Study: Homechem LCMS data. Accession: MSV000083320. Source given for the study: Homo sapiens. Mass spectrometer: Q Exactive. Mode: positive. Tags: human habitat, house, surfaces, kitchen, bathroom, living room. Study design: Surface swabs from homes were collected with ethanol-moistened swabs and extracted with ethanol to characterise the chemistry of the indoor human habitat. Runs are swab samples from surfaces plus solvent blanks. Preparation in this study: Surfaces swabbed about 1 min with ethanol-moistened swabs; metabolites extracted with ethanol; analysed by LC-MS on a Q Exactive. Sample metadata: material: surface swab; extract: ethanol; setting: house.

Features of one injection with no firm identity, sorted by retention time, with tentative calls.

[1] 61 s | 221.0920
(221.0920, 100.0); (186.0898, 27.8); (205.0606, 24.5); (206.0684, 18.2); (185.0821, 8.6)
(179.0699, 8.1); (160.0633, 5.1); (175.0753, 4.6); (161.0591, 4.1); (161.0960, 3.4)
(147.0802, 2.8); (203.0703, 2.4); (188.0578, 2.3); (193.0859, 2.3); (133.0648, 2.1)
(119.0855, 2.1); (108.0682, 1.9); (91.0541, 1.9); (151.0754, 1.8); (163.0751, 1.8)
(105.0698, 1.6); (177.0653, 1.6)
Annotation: Best ion formula, uncertain: C11H13N2O3+. The call may need more than this one scan.
Fragment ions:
91.0541 = C7H7+
105.0698 = C8H9+
119.0855 = C9H11+
133.0648 = C9H9O+ (C2H4N2O2 lost)
147.0802 = C10H11O+ (CH2N2O2 lost)
151.0754 = C9H11O2+ (C2H2N2O lost)
160.0633 = C9H8N2O+•
161.0591 = C10H9O2+ (CH4N2O lost)
163.0751 = C10H11O2+ (CH2N2O lost)
177.0653 = C9H9N2O2+ (C2H4O lost)
179.0699 = C10H11O3+ (CH2N2 lost)
205.0606 = C10H9N2O3+ (CH4 lost)
206.0684 = C10H10N2O3+•
221.0920 = C11H13N2O3+ (precursor)

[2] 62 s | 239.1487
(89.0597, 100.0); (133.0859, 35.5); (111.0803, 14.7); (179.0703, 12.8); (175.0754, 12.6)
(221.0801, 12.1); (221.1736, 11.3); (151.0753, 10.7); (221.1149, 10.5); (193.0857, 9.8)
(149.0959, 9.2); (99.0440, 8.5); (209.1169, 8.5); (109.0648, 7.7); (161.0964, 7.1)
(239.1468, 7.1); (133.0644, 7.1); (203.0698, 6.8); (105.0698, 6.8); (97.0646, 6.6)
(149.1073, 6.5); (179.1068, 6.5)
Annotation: C10H23O6+; most likely C10H22O6 as [M+H]+. No structure assigned.
Fragment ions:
89.0597 = C4H9O2+
97.0646 = C6H9O+
99.0440 = C5H7O2+
105.0698 = C8H9+
109.0648 = C7H9O+
111.0803 = C7H11O+
149.0959 = C10H13O+ (H10O5 lost)
151.0753 = C9H11O2+ (CH12O4 lost)
239.1468 = C10H23O6+ (precursor)
Structure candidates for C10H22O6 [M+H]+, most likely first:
pentaethylene glycol, OCCOCCOCCOCCOCCO (43%)
none of these (57%)

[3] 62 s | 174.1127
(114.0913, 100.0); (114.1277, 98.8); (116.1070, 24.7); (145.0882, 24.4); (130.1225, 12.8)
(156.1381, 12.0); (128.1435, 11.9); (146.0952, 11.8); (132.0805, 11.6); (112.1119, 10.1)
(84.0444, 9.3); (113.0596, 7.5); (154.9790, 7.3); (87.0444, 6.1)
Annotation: C8H16NO3+; most likely C8H15NO3 as [M+H]+. No structure assigned.
Fragment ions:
84.0444 = C4H6NO+ (C4H10O2 lost)
87.0444 = C4H7O2+ (C4H9NO lost)
112.1119 = C7H14N+ (CH2O3 lost)
113.0596 = C6H9O2+ (C2H7NO lost)
114.0913 = C6H12NO+ (C2H4O2 lost)
116.1070 = C6H14NO+ (C2H2O2 lost)
130.1225 = C7H16NO+ (CO2 lost)
Structure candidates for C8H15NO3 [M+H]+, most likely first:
CC(=O)CC(C)NC(C)C(=O)O (7%)
6-Acetamidohexanoic acid, CC(=O)NCCCCCC(=O)O (4%)
none of these (89%)
